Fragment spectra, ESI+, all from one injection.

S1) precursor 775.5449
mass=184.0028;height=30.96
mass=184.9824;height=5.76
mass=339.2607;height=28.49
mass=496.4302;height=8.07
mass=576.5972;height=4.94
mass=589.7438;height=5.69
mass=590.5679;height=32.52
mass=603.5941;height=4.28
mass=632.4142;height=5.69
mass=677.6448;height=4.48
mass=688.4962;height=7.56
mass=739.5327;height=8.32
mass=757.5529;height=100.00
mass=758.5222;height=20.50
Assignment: Ion formula probably C42H80O10P+. Another ion of the same compound would help confirm this. Much of the strong signal is not assigned to this ion. RT 26.4 min.

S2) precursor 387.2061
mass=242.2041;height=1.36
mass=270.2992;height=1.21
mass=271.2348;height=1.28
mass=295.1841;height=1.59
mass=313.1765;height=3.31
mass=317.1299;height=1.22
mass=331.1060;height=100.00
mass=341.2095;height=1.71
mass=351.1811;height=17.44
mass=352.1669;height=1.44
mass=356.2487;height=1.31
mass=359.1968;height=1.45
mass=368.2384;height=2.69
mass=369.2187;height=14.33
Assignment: Ion formula probably C24H32ClO2+. A better scan would help confirm this. Much of the strong signal is not assigned to this ion. RT 17.3 min.

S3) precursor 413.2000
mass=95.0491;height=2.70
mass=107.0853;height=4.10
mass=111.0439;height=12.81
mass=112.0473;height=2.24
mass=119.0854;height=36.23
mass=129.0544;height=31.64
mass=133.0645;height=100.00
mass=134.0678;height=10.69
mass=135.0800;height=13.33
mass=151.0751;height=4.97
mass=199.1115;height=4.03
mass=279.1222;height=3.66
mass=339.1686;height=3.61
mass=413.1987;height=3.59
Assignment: Fragments with one fitting formula: 129.0544 C6H9O3+, 119.0854 C9H11+, 111.0439 C6H7O2+. RT 11.2 min.

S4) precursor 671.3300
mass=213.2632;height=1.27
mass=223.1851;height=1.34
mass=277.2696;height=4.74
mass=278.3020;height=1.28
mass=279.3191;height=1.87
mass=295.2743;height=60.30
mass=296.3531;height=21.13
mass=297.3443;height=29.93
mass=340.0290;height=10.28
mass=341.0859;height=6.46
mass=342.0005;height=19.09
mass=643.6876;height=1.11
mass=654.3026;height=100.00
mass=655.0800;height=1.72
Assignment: Ranked ion formulas (unconfirmed): C37H46F3N2O6+, score 0.13. Precursor loses NH3 to 654.3026. RT 44.8 min.

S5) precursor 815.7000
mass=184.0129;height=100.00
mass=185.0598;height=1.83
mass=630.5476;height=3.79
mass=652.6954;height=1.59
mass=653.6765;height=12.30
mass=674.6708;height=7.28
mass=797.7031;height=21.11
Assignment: Probably SM 42:1;O2, C47H95N2O6P, as [M+H]+. (p = 0.78). RT 59.9 min.
Peak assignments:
653.6765 C43H89O3+

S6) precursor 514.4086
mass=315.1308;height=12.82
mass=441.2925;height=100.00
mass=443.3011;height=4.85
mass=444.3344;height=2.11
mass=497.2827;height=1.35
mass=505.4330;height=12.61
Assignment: The ion is C29H56NO6+. A better scan would help confirm this. Much of the strong signal is not assigned to this ion. RT 21.0 min.

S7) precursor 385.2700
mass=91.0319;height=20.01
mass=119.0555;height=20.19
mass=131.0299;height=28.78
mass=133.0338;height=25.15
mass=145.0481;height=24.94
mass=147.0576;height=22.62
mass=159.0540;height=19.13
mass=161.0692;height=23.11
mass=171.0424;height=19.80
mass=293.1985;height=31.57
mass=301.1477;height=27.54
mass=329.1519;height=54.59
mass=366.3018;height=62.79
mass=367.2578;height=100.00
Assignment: Unknown. RT 21.8 min.

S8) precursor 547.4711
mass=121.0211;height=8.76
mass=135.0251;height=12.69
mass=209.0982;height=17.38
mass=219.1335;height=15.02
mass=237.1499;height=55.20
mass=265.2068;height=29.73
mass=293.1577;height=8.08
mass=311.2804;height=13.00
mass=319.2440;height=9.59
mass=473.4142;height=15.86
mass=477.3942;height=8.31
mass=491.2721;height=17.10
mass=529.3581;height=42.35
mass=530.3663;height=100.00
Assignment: The ion is C35H63O4+. A better scan would help confirm this. Much of the strong signal is not assigned to this ion. RT 22.6 min.

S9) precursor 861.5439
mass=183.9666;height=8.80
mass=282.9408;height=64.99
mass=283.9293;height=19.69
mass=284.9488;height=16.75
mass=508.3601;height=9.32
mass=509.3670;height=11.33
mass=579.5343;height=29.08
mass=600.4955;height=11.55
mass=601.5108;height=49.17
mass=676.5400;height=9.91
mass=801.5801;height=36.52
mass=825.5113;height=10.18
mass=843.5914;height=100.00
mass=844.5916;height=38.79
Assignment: Ion formula probably C45H82O13P+. Much of the strong signal is not assigned to this ion. RT 25.6 min.

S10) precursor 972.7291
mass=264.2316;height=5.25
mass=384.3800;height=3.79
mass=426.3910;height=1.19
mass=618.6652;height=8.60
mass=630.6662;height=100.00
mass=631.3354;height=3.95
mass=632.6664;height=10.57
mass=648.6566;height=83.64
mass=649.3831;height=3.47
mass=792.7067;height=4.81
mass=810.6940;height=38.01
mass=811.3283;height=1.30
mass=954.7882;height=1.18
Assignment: Likely formula C54H101NO13 ([M+H]+, ion C54H102NO13+). A better scan would help confirm this. (p = 0.89). RT 55.5 min.
Peak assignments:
264.2316 C17H30NO+
632.6664 C43H86NO+
648.6566 C47H84+•
792.7067 C49H94NO6+
810.6940 C52H92NO5+

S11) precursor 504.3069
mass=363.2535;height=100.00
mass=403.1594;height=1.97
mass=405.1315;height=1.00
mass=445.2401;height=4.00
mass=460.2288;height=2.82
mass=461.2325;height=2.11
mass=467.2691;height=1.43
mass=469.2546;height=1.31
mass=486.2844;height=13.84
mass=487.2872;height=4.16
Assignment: Ion formula probably C25H47NO7P+. A better scan would help confirm this. (p = 0.73). RT 18.0 min.
Peak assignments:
363.2535 C22H35O4+

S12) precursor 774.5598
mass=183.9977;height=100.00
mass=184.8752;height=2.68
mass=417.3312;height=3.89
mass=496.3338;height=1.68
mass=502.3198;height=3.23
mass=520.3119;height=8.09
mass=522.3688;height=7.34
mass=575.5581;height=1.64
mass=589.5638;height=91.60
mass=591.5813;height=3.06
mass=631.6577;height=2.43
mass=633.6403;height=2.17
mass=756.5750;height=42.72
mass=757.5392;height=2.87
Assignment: Ion formula probably C42H81NO9P+. Another ion of the same compound would help confirm this. Much of the strong signal is not assigned to this ion. RT 28.9 min.

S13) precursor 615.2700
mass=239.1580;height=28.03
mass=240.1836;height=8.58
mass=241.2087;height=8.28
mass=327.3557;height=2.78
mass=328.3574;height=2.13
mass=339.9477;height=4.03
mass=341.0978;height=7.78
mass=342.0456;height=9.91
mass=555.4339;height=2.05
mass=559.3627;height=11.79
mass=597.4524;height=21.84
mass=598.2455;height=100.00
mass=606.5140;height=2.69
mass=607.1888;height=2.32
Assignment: Ranked ion formulas (unconfirmed): C32H43N2O8S+, score 0.42. Precursor loses NH3 to 598.2455. RT 33.5 min.

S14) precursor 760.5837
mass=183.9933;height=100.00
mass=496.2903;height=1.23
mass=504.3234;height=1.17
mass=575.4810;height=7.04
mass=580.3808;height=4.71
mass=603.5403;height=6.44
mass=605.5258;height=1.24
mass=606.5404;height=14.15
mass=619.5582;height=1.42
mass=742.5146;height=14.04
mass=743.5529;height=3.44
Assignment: Ion formula probably C42H83NO8P+. (p = 0.74). RT 27.2 min.
Peak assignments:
575.4810 C33H68O5P+

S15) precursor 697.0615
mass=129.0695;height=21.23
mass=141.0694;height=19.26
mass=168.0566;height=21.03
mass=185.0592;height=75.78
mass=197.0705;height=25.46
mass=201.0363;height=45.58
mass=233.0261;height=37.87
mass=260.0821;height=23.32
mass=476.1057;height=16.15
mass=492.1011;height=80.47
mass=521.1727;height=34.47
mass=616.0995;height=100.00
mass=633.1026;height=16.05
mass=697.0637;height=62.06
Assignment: Ion formula probably C36H25O9S3+. Another ion of the same compound would help confirm this. (p = 0.64). RT 10.5 min.
Peak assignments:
129.0695 C10H9+
141.0694 C11H9+
168.0566 C12H8O+•
185.0592 C12H9O2+
201.0363 C12H9OS+
233.0261 C12H9O3S+
260.0821 C18H12O2+•
476.1057 C30H20O4S+•
616.0995 C36H24O6S2+•
633.1026 C36H25O7S2+
697.0637 precursor

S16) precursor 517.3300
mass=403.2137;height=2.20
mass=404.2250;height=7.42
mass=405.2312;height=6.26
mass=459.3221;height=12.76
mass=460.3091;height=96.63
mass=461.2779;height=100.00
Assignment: Ranked ion formulas (unconfirmed): C26H49N2O6S+, score 0.12. RT 25.1 min.

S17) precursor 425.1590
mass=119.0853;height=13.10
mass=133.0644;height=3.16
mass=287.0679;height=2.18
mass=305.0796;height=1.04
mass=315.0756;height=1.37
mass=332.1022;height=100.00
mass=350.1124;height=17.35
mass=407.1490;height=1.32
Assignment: Tentatively Cc1ccc(C(N)=O)cc1N=Nc1c(O)c(C(=O)Nc2ccccc2)cc2ccccc12 (C25H20N4O3, [M+H]+). (p = 0.67). RT 12.5 min.
Peak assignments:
119.0853 C9H11+
332.1022 C19H14N3O3+
Structure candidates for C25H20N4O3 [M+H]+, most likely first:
Cc1ccc(C(N)=O)cc1N=Nc1c(O)c(C(=O)Nc2ccccc2)cc2ccccc12, p=0.67
something else, p=0.33

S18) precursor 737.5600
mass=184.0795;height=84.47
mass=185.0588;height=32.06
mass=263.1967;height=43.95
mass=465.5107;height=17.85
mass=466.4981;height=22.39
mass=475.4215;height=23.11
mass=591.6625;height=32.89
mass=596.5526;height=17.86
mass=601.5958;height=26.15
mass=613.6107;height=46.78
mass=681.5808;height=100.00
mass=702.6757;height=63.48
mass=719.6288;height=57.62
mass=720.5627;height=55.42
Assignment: Ion formula probably C42H78N2O6P+. A better scan would help confirm this. RT 60.3 min.

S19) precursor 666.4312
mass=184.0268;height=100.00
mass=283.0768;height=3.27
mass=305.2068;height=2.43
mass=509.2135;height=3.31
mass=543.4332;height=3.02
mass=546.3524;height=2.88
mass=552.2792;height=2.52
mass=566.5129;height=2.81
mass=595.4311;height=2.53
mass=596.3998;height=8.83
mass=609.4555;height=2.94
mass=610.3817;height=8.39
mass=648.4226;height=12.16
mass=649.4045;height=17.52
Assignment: Precursor loses NH3 to 649.4045, H2O to 648.4226. RT 17.7 min.

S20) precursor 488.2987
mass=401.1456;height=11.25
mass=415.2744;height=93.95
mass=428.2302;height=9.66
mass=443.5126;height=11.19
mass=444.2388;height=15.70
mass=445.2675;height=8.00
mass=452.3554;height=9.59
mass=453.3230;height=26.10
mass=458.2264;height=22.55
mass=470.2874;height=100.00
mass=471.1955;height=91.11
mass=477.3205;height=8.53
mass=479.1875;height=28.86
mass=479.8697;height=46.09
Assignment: Ion formula probably C28H42NO6+. Much of the strong signal is not assigned to this ion. RT 4.8 min.

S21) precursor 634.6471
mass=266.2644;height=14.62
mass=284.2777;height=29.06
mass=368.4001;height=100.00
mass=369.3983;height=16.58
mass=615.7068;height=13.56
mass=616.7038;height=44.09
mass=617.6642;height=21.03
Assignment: The ion is C42H84NO2+. A better scan would help confirm this. RT 59.1 min.

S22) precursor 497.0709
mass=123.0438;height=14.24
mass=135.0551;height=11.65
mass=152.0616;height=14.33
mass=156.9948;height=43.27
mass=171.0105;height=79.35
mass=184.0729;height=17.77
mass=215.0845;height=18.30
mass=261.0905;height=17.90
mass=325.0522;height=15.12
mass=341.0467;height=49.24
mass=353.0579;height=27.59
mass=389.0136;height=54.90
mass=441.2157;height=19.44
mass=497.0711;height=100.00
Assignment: [M+H]+ of C25H20O7S2, probably COc1ccc(S(=O)(=O)c2ccc(Oc3ccc(S(=O)(=O)c4ccc(O)cc4)cc3)cc2)cc1. (p = 0.71). RT 9.3 min.
Peak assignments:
123.0438 C7H7O2+
152.0616 C12H8+•
156.9948 C6H5O3S+ (piece *S(=O)(=O)c1ccc(O)cc1)
171.0105 C7H7O3S+ (piece *S(=O)(=O)c1ccc(OC)cc1)
184.0729 C9H12O4+•
215.0845 C17H11+
261.0905 C18H13O2+
325.0522 C18H13O4S+ (piece *c1ccc(Oc2ccc(S(=O)(=O)c3ccc(O)cc3)cc2)cc1)
341.0467 C18H13O5S+
389.0136 C18H13O6S2+
497.0711 precursor
Structure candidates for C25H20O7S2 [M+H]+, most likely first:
COc1ccc(S(=O)(=O)c2ccc(Oc3ccc(S(=O)(=O)c4ccc(O)cc4)cc3)cc2)cc1, p=0.71
something else, p=0.29

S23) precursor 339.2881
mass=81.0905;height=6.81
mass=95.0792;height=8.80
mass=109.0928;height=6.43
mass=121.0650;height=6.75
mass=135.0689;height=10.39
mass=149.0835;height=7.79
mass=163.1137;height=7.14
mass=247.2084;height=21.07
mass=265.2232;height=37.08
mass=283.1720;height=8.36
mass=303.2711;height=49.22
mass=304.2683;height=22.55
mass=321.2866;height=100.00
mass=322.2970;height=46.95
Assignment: The ion is C21H39O3+. A better scan would help confirm this. Much of the strong signal is not assigned to this ion. RT 33.8 min.

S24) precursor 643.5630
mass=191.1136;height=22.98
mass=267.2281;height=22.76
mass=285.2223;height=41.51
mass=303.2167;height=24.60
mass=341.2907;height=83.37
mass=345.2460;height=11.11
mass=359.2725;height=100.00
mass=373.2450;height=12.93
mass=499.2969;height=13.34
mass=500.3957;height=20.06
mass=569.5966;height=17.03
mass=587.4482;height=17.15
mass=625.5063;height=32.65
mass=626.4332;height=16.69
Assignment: Ion formula probably C42H75O4+. A better scan would help confirm this. Much of the strong signal is not assigned to this ion. RT 28.5 min.

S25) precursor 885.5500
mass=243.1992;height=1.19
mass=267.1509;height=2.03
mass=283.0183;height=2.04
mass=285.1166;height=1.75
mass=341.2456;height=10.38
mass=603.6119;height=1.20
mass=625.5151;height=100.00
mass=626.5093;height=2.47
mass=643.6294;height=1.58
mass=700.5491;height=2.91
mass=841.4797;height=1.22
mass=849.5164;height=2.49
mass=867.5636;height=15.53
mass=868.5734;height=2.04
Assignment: Tentatively the lipid PI 38:5 (C47H81O13P, [M+H]+). A better scan would help confirm this. (p = 0.52). RT 22.8 min.

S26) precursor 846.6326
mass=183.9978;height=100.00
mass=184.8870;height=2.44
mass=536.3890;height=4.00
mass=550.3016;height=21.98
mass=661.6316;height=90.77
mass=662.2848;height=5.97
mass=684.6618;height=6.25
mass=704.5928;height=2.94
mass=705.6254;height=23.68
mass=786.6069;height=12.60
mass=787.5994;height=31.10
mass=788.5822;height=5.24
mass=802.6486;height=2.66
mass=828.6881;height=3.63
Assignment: Ion formula probably C48H90NNaO7P+. Another ion of the same compound would help confirm this. (p = 0.74). RT 51.6 min.
Peak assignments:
183.9978 CH8NNaO6P+
550.3016 C28H48NaO7P+•

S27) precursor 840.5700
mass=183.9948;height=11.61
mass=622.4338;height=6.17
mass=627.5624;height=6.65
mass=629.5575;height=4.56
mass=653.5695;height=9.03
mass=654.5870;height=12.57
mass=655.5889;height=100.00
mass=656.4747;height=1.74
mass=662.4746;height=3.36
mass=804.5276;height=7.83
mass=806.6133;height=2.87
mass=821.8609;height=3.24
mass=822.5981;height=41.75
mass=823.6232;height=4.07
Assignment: Ion formula probably C46H83NO10P+. (p = 0.51). RT 26.7 min.
Peak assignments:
653.5695 C40H77O6+

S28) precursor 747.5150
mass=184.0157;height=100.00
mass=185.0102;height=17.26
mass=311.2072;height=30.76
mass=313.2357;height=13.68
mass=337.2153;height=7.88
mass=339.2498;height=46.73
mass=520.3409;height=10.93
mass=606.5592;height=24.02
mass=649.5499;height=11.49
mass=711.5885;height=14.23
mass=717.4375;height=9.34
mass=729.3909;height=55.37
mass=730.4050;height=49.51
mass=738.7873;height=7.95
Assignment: Ion formula probably C40H76O10P+. Another ion of the same compound would help confirm this. RT 23.6 min.

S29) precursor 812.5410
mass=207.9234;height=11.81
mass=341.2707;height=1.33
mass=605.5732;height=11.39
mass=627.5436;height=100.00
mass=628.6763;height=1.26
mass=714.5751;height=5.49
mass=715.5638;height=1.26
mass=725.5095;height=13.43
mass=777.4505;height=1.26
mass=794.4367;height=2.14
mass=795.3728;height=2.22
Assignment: Ion formula probably C44H79NO10P+. A better scan would help confirm this. (p = 0.70). RT 12.1 min.
Peak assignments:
627.5436 C38H76O4P+
725.5095 C41H74O8P+

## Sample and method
Source: Homo sapiens
Acquired on: LTQ Orbitrap Velos
Preparation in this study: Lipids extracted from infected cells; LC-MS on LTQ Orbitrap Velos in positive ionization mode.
This injection: method: lipidomics, positive ionization, LTQ Orbitrap Velos; strain: 2B4; dose: MOI 5; time: 60 h post-infection; treatment: icSARS-CoV infection; material: cells
Dataset: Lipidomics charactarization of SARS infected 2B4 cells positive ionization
